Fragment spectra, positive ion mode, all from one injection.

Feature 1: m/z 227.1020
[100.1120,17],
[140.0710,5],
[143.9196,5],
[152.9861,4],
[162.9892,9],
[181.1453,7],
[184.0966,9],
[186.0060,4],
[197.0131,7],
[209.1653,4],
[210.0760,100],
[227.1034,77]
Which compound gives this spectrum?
Tentatively Porphobilinogen, NCc1[nH]cc(CCC(=O)O)c1CC(=O)O (C10H14N2O4, [M+H]+). Eluted at 2.8 min.
Peak assignments: 227.1034 precursor; 210.0760 C10H12NO4+ (loss of NH3); 184.0966 C9H14NO3+ (loss of HNCO); 140.0710 C7H10NO2+ (loss of C3H5NO2)
Candidates for C10H14N2O4 [M+H]+, with the chance of each: Porphobilinogen, NCc1[nH]cc(CCC(=O)O)c1CC(=O)O, p=0.64; 5-amino-2-(furan-2-ylmethylamino)-5-oxopentanoic acid, NC(=O)CCC(NCc1ccco1)C(=O)O, p=0.03; something else, p=0.33

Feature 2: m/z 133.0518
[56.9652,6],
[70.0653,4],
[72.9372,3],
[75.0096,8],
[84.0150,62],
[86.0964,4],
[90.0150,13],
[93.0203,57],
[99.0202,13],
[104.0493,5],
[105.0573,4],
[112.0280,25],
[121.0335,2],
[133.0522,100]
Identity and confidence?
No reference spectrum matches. No formula scored well. Low-mass fragments fit 104.0493 C7H6N+, 70.0653 C4H8N+. Eluted at 2.9 min.

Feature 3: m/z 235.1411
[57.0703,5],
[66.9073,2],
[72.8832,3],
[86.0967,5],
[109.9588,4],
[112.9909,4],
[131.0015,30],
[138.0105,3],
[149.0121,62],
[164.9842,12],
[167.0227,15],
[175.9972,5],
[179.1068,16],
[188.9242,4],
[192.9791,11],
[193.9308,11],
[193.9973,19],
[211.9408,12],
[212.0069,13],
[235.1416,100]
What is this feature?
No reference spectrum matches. No formula scored well. Low-mass fragments fit 86.0967 C5H12N+, 57.0703 C4H9+. Eluted at 2.8 min.

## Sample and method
Organism: Felis chaus
Acquired on: Q Exactive
Method: LC-MS/MS, Q Exactive, DDA
Extract: 50% methanol
Material: feces
Data set: LC-MS/MS metabolomes of fecal samples from zoo mammals
